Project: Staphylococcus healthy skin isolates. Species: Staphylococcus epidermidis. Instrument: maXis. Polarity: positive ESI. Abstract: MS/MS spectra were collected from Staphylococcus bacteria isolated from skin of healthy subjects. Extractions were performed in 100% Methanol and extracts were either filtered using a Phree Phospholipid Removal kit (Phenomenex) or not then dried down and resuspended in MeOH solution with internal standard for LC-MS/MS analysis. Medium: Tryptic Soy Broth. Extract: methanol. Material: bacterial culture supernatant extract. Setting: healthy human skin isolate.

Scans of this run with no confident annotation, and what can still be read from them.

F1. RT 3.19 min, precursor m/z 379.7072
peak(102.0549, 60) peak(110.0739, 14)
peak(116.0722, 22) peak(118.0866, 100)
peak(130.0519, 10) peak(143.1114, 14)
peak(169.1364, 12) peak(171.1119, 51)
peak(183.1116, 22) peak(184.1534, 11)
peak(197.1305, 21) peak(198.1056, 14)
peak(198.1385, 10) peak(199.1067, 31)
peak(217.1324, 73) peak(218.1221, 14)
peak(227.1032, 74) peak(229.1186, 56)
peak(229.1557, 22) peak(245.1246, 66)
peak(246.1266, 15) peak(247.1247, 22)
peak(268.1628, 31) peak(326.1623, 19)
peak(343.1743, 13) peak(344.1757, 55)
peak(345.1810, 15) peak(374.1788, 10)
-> Small ions: 118.0866 C5H12NO2+, 116.0722 C5H10NO2+, 102.0549 C4H8NO2+.

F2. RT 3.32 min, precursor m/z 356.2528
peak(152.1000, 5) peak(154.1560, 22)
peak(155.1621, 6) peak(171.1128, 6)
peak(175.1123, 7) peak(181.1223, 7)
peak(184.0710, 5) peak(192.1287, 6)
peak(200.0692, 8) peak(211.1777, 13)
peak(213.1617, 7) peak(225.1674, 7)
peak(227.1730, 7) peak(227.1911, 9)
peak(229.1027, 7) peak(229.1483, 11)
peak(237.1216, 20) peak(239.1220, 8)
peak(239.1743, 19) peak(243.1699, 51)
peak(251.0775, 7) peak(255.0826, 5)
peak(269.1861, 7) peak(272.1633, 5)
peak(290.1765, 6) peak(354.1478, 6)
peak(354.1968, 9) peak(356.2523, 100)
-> Ion C18H34N3O4+, likely [M+H]+ of C18H33N3O4; structure open. Class: Carboxylic acids and derivatives. This scan alone may not settle the call.
Peak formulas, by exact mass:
  m/z 356.2523 precursor
  m/z 272.1633 C12H22N3O4+ (C6H12 lost)
  m/z 269.1861 C14H25N2O3+ (C4H9NO lost)
  m/z 243.1699 C12H23N2O3+
  m/z 239.1743 C13H23N2O2+
  m/z 227.1730 C12H23N2O2+
  m/z 211.1777 C12H23N2O+
  m/z 184.0710 C7H10N3O3+
  m/z 181.1223 C11H17O2+
  m/z 175.1123 C12H15O+
  m/z 171.1128 C8H15N2O2+

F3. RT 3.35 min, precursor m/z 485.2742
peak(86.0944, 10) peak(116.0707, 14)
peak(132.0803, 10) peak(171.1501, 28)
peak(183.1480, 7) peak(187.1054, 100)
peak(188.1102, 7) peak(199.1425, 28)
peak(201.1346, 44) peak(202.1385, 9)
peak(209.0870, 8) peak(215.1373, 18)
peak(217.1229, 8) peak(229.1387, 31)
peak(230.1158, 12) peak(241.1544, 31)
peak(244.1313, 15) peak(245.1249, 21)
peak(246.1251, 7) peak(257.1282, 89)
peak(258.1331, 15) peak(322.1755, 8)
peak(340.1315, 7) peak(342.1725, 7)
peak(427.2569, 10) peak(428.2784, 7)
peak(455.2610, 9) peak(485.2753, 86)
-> Ion C26H37N4O5+, likely [M+H]+ of C26H36N4O5; structure open. Class: Carboxylic acids and derivatives. This scan alone may not settle the call.
Peak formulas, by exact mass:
  m/z 485.2753 precursor
  m/z 455.2610 C25H35N4O4+ (CH2O lost)
  m/z 427.2569 C25H35N2O4+ (CH2N2O lost)
  m/z 340.1315 C18H18N3O4+
  m/z 322.1755 C16H24N3O4+
  m/z 257.1282 C15H17N2O2+
  m/z 245.1249 C9H17N4O4+
  m/z 241.1544 C12H21N2O3+
  m/z 217.1229 C14H17O2+
  m/z 215.1373 C10H19N2O3+
  m/z 209.0870 C5H13N4O5+
  m/z 201.1346 C8H17N4O2+
  m/z 199.1425 C10H19N2O2+
  m/z 187.1054 C8H15N2O3+
  m/z 183.1480 C10H19N2O+
  m/z 171.1501 C9H19N2O+
  m/z 132.0803 C9H10N+
  m/z 116.0707 C5H10NO2+
  m/z 86.0944 C5H12N+

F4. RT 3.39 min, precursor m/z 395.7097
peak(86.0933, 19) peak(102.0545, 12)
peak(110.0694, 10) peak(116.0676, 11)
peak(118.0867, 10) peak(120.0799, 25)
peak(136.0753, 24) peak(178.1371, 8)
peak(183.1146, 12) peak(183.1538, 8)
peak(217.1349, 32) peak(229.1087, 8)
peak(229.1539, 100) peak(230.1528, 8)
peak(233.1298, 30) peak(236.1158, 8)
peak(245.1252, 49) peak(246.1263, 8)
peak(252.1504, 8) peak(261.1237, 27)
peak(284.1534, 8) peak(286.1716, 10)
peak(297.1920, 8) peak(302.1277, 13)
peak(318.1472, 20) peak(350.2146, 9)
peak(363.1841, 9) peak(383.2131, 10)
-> Small ions: 118.0867 C5H12NO2+, 102.0545 C4H8NO2+.

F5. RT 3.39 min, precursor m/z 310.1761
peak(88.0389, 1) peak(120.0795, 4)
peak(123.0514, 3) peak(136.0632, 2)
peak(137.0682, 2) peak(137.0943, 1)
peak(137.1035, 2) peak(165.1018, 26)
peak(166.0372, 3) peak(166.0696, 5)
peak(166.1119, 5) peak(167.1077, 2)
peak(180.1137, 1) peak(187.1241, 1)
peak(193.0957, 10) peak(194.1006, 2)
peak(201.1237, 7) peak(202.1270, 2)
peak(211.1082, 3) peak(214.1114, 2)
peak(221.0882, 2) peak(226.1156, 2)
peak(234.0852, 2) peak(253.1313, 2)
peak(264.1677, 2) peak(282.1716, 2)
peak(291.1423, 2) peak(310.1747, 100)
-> Ion C15H24N3O4+, likely [M+H]+ of C15H23N3O4; structure open. This scan alone may not settle the call.
Peak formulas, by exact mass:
  m/z 310.1747 precursor
  m/z 264.1677 C14H22N3O2+ (CH2O2 lost)
  m/z 226.1156 C10H16N3O3+ (C5H8O lost)
  m/z 211.1082 C10H15N2O3+ (C5H9NO lost)
  m/z 201.1237 C9H17N2O3+
  m/z 193.0957 C10H13N2O2+
  m/z 187.1241 C12H15N2+
  m/z 180.1137 C9H14N3O+
  m/z 167.1077 C10H15O2+
  m/z 165.1018 C9H13N2O+
  m/z 120.0795 C8H10N+
  m/z 88.0389 C3H6NO2+

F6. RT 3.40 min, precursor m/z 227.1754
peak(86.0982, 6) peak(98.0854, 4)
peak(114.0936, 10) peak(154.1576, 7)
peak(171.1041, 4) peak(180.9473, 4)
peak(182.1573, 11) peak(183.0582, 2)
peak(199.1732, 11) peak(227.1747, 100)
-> Best ion formula, uncertain: C12H23N2O2+.

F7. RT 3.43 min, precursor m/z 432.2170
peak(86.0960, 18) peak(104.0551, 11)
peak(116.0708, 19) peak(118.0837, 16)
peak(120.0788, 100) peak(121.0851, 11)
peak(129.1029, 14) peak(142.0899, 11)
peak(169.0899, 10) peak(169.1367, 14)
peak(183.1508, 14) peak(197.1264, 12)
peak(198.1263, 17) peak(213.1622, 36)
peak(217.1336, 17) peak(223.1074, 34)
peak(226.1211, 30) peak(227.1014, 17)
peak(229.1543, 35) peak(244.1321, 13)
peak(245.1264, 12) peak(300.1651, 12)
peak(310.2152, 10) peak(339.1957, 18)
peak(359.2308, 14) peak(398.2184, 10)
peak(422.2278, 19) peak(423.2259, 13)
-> Small ions: 116.0708 C5H10NO2+, 86.0960 C5H12N+. Often a marker: 86.0960 (leucine or isoleucine immonium); isomers are possible.

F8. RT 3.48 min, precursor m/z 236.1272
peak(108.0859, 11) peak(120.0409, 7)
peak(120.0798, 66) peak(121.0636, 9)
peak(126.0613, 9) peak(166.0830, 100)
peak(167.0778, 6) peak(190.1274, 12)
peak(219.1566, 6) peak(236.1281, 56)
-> Best ion formula, uncertain: C13H18NO3+. Some main peaks are unassigned, so the spectrum may be mixed.

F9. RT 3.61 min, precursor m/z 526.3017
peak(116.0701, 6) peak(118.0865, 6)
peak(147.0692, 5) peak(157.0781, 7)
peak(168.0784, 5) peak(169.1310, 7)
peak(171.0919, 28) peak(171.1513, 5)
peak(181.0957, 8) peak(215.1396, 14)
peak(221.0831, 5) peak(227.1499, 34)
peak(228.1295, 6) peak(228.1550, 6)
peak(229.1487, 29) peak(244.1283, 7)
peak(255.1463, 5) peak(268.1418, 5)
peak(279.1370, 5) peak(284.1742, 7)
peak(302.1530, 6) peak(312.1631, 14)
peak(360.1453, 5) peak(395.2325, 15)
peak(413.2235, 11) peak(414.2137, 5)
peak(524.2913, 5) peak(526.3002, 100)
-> Small ions: 118.0865 C5H12NO2+, 116.0701 C5H10NO2+.

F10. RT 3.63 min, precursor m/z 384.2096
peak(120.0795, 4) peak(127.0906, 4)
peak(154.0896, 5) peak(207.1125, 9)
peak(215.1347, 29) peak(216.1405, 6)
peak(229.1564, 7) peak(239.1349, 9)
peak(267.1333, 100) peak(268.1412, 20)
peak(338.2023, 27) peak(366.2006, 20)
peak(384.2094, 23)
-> Ion C18H30N3O6+, likely [M+H]+ of C18H29N3O6; structure open. This scan alone may not settle the call.
Peak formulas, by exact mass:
  m/z 384.2094 precursor
  m/z 366.2006 C18H28N3O5+ (H2O lost)
  m/z 267.1333 C13H19N2O4+
  m/z 207.1125 C11H15N2O2+
  m/z 120.0795 C8H10N+

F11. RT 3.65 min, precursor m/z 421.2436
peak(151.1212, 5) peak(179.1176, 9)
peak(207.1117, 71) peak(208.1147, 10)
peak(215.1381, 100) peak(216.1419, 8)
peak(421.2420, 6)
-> Ion C21H33N4O5+, likely [M+H]+ of C21H32N4O5; structure open.
Peak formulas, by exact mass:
  m/z 421.2420 precursor
  m/z 215.1381 C10H19N2O3+
  m/z 207.1117 C11H15N2O2+
  m/z 179.1176 C10H15N2O+
  m/z 151.1212 C9H15N2+

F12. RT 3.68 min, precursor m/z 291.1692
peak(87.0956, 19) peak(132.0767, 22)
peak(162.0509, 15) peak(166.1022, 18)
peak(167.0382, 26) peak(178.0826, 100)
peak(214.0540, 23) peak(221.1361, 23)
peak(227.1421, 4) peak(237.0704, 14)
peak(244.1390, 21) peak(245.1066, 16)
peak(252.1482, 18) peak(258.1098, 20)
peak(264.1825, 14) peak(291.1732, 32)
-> Best ion formula, uncertain: C16H23N2O3+. This scan alone may not settle the call. Some main peaks are unassigned, so the spectrum may be mixed.

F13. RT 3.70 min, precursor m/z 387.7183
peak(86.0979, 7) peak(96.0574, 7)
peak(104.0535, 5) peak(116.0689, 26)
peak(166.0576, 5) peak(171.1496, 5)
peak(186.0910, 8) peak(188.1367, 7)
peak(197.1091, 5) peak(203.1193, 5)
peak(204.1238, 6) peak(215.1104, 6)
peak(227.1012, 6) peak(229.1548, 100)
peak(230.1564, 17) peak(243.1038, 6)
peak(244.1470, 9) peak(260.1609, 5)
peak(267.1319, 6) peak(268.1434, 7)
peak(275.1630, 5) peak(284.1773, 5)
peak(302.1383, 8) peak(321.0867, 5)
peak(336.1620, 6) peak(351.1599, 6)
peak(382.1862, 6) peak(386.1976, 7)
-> Small ions: 116.0689 C5H10NO2+, 86.0979 C5H12N+.

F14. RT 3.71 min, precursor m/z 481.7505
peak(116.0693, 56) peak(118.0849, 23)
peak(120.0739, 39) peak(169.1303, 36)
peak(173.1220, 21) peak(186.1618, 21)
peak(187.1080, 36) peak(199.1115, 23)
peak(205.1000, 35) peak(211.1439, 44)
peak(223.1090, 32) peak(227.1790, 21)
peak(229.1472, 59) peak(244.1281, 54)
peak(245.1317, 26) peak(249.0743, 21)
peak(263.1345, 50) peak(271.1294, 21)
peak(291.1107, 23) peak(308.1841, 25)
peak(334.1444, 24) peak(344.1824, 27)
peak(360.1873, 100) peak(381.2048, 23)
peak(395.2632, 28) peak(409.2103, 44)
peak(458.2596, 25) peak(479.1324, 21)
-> Small ions: 118.0849 C5H12NO2+, 116.0693 C5H10NO2+.

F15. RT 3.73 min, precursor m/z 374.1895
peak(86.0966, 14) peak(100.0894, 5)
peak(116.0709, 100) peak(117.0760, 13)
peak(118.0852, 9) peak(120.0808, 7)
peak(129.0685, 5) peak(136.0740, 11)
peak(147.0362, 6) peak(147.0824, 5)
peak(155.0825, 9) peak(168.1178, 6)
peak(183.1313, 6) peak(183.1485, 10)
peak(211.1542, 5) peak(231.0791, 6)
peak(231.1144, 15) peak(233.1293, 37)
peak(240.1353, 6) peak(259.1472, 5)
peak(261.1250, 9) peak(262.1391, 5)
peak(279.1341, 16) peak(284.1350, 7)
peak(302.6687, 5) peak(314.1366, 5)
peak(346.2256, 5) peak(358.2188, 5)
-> Small ions: 118.0852 C5H12NO2+, 116.0709 C5H10NO2+, 86.0966 C5H12N+.

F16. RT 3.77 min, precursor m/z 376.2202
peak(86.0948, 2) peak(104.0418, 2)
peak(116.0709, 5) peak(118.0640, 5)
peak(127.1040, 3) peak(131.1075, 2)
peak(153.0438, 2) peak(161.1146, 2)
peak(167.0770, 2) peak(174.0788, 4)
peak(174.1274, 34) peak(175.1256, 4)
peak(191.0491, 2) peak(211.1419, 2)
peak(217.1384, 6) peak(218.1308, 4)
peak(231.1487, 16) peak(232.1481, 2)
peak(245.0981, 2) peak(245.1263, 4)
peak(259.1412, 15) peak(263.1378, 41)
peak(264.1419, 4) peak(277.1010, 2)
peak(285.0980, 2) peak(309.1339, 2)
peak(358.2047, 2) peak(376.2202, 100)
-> Best ion formula, uncertain: C20H30N3O4+.
Peak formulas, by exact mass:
  m/z 376.2202 precursor
  m/z 263.1378 C14H19N2O3+
  m/z 259.1412 C15H19N2O2+
  m/z 245.1263 C14H17N2O2+
  m/z 231.1487 C14H19N2O+
  m/z 211.1419 C11H19N2O2+
  m/z 174.1274 C12H16N+
  m/z 131.1075 C7H15O2+
  m/z 118.0640 C8H8N+
  m/z 116.0709 C5H10NO2+
  m/z 86.0948 C5H12N+

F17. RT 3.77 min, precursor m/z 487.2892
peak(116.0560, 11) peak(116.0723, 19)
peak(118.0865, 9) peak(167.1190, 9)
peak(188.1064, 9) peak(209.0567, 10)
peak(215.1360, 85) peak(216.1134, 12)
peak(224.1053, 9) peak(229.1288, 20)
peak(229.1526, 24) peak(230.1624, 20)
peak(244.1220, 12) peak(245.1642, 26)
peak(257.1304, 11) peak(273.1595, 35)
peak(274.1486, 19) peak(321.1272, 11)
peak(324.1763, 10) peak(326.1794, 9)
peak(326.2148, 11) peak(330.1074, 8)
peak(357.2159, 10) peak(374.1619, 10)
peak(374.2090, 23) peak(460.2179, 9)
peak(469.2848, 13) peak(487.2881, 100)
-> Best ion formula, uncertain: C26H39N4O5+. This scan alone may not settle the call.
Peak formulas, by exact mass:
  m/z 487.2881 precursor
  m/z 469.2848 C26H37N4O4+ (H2O lost)
  m/z 330.1074 C16H16N3O5+
  m/z 326.2148 C21H28NO2+
  m/z 273.1595 C16H21N2O2+
  m/z 245.1642 C15H21N2O+
  m/z 229.1526 C11H21N2O3+
  m/z 229.1288 C9H17N4O3+
  m/z 216.1134 C12H14N3O+
  m/z 209.0567 C9H9N2O4+
  m/z 188.1064 C12H14NO+
  m/z 167.1190 C9H15N2O+
  m/z 118.0865 C5H12NO2+
  m/z 116.0723 C5H10NO2+

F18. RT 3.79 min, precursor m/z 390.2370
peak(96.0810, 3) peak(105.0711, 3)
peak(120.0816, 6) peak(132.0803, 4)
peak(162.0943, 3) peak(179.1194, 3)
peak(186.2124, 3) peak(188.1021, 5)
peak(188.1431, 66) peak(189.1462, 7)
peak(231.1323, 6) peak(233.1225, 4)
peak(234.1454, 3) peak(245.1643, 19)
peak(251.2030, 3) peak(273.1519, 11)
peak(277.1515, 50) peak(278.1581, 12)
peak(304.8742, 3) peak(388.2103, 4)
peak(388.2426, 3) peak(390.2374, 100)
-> Best ion formula, uncertain: C21H32N3O4+. This scan alone may not settle the call.
Peak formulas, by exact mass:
  m/z 390.2374 precursor
  m/z 277.1515 C15H21N2O3+
  m/z 251.2030 C16H27O2+
  m/z 245.1643 C15H21N2O+
  m/z 234.1454 C9H20N3O4+
  m/z 231.1323 C10H19N2O4+
  m/z 188.1431 C13H18N+
  m/z 188.1021 C7H14N3O3+
  m/z 179.1194 C10H15N2O+
  m/z 132.0803 C9H10N+
  m/z 120.0816 C8H10N+
  m/z 105.0711 C8H9+
  m/z 96.0810 C6H10N+

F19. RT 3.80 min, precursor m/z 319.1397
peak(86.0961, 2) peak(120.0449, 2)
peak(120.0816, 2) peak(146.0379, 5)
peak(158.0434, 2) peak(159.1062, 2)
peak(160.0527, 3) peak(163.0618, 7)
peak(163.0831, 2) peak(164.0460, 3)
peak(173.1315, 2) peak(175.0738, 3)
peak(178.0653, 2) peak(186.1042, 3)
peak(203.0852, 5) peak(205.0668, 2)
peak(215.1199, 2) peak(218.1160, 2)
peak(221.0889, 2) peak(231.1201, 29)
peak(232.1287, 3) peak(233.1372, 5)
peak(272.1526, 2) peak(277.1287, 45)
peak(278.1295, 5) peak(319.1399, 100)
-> Precursor loses C2H2O to 277.1287, C3H2O3 to 233.1372.
